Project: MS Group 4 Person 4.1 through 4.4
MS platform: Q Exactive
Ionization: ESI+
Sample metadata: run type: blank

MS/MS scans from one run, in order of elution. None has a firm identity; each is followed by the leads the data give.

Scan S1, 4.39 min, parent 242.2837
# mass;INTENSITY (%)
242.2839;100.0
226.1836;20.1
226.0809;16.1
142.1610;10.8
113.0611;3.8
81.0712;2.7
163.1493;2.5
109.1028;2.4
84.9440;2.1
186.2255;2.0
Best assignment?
Composition C16H36N+; not identified further. A better scan would help confirm this.

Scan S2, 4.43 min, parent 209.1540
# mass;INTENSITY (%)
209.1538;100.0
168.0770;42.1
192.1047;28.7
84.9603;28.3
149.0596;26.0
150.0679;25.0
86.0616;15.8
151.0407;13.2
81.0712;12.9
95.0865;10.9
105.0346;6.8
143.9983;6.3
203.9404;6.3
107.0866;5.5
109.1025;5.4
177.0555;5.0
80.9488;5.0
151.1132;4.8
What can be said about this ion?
Ion formula probably C13H21O2+. A better scan would help confirm this. Some main peaks are unassigned, so the spectrum may be mixed.

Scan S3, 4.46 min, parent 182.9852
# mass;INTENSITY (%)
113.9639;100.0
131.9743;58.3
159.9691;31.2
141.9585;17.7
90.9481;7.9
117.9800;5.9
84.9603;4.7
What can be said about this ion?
Likely inorganic or metal-containing ion.

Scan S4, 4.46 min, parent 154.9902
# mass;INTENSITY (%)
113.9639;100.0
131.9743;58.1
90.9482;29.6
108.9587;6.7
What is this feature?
Likely inorganic or metal-containing ion.

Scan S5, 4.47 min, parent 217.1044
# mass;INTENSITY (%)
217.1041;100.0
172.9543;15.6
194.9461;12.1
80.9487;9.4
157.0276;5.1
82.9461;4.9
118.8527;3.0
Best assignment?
Likely inorganic or metal-containing ion.

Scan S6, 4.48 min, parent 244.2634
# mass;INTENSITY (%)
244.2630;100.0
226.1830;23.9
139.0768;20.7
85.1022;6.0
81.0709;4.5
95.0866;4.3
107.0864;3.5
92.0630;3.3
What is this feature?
Ion formula probably C15H34NO+.

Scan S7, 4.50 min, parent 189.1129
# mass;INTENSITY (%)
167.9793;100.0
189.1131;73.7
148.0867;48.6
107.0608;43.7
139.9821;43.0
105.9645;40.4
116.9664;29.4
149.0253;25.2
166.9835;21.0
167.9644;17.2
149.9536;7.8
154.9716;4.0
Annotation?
Ion formula probably C9H17O4+. A better scan would help confirm this. Some main peaks are unassigned, so the spectrum may be mixed.

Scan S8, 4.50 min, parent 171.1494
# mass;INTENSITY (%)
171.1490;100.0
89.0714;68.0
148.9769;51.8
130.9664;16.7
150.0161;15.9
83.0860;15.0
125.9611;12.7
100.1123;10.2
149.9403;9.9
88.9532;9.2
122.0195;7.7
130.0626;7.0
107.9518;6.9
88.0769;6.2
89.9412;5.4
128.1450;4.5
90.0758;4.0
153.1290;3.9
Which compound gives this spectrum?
Ion formula probably C9H19N2O+.

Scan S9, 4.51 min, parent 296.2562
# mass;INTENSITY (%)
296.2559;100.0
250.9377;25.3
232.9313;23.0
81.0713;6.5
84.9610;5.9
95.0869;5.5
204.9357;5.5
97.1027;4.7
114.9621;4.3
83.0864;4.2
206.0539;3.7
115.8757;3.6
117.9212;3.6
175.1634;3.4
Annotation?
Composition C16H35NNaO2+; not identified further. Another ion of the same compound would help confirm this.

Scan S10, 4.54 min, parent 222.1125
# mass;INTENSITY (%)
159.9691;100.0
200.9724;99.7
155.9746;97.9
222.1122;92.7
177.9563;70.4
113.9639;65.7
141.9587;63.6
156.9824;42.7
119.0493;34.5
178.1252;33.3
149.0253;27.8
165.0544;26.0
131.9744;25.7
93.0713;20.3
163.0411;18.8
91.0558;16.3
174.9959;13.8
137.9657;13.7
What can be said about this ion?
Ion formula probably C12H16NO3+. This spectrum alone may not be enough to confirm it. Some main peaks are unassigned, so the spectrum may be mixed.

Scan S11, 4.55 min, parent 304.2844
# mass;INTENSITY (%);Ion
304.2843;100.0;precursor
122.0814;61.4;C4H12NO3+
90.9771;31.8;
85.1024;10.7;C6H13+
287.2054;7.0;
269.1937;3.6;
207.8234;3.2;
133.1020;3.2;C10H13+
Annotation?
[M+H]+ of C17H37NO3; a weak lead is N,N-bis(2-hydroxyethyl)tridecan-1-amine oxide, CCCCCCCCCCCCC[N+]([O-])(CCO)CCO or something close to it. Class: Organonitrogen compounds. A better scan would help confirm this.
Chance of each structure for C17H37NO3 [M+H]+: N,N-bis(2-hydroxyethyl)tridecan-1-amine oxide, CCCCCCCCCCCCC[N+]([O-])(CCO)CCO 59%; none of these 41%

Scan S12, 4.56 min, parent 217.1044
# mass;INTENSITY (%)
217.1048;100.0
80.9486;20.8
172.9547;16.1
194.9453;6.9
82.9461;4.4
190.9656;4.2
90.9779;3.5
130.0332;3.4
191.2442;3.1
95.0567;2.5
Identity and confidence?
Likely inorganic or metal-containing ion.

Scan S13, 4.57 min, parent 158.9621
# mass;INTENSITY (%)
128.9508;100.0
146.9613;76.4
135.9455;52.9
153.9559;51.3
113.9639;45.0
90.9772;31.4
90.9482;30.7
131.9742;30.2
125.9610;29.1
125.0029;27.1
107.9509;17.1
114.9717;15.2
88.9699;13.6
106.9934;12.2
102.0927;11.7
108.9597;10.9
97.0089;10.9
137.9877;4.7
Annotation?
Likely inorganic or metal-containing ion.

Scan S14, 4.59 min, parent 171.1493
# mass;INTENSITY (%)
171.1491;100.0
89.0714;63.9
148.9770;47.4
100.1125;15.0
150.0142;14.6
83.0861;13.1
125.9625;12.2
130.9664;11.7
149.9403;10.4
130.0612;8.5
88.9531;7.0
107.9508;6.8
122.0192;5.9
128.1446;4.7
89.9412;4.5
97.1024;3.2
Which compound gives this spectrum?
Ion C9H19N2O+, likely [M+H]+ of C9H18N2O; structure open.

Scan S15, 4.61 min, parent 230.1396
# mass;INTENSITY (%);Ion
230.1398;100.0;precursor
148.0871;20.1;C8H10N3+
189.1152;5.7;
190.1006;4.0;
95.0867;4.0;C7H11+
174.1295;3.3;
84.9611;2.2;
What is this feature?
Ion C12H16N5+, likely [M+H]+ of C12H15N5; structure open. A better scan would help confirm this.
Chance of each structure for C12H15N5 [M+H]+: Cc1cc(Nc2cc(C)nc(C)n2)nc(C)n1 34%; none of these 66%

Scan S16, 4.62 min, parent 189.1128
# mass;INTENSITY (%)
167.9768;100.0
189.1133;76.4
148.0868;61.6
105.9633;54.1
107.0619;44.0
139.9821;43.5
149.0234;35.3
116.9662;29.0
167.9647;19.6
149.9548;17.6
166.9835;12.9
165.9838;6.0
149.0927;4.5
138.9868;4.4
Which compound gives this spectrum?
Ion formula probably C9H17O4+. A better scan would help confirm this. Some main peaks are unassigned, so the spectrum may be mixed.

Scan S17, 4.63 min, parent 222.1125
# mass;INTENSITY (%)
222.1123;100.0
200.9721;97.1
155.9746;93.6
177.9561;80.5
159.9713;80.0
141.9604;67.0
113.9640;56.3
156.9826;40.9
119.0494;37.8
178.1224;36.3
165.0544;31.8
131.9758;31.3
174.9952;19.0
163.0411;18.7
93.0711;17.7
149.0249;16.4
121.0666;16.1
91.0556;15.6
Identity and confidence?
Ion formula probably C12H16NO3+. This spectrum alone may not be enough to confirm it. Some main peaks are unassigned, so the spectrum may be mixed.

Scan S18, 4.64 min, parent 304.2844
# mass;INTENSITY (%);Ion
304.2840;100.0;precursor
122.0813;50.0;C4H12NO3+
90.9772;14.6;
85.1027;6.9;
118.0878;5.7;
287.2049;5.0;
86.0610;2.3;C4H8NO+
256.2657;2.2;
123.0856;2.2;
269.1931;2.0;
Best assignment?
Ion C17H38NO3+, likely [M+H]+ of C17H37NO3; structure open. A better scan would help confirm this.

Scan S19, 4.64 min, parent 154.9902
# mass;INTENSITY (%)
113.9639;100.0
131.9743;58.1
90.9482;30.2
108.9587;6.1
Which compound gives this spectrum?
Likely inorganic or metal-containing ion.

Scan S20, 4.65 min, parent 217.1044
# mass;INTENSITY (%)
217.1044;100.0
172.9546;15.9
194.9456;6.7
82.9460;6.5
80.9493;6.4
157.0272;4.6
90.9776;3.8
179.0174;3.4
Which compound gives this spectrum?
Likely inorganic or metal-containing ion.

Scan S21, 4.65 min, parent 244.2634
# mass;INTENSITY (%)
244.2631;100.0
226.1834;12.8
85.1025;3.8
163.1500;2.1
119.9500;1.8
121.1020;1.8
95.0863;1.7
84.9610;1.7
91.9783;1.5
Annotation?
Ion formula probably C15H34NO+. A better scan would help confirm this.

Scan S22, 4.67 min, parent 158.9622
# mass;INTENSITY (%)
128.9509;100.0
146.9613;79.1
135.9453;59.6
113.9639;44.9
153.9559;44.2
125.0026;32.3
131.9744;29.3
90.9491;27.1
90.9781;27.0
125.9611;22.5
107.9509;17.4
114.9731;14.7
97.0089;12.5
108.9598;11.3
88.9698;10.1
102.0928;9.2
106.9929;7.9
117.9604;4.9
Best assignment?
Likely inorganic or metal-containing ion.

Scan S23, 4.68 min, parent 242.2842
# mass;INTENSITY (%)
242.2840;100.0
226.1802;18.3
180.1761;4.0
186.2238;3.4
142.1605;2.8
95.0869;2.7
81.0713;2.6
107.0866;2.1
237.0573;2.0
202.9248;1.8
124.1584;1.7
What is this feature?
Ion formula probably C16H36N+. A better scan would help confirm this.

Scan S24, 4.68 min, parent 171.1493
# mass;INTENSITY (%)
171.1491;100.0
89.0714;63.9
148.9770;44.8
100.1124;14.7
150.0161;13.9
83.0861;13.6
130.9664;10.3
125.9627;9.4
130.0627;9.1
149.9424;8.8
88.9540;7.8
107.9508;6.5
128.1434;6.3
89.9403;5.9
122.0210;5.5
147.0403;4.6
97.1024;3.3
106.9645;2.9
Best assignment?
Ion C9H19N2O+, likely [M+H]+ of C9H18N2O; structure open.

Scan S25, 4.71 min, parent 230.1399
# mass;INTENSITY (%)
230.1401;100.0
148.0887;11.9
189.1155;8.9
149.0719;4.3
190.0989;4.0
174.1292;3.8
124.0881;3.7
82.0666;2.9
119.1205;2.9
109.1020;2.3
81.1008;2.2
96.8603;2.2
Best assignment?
Composition C12H16N5+; not identified further. A better scan would help confirm this.
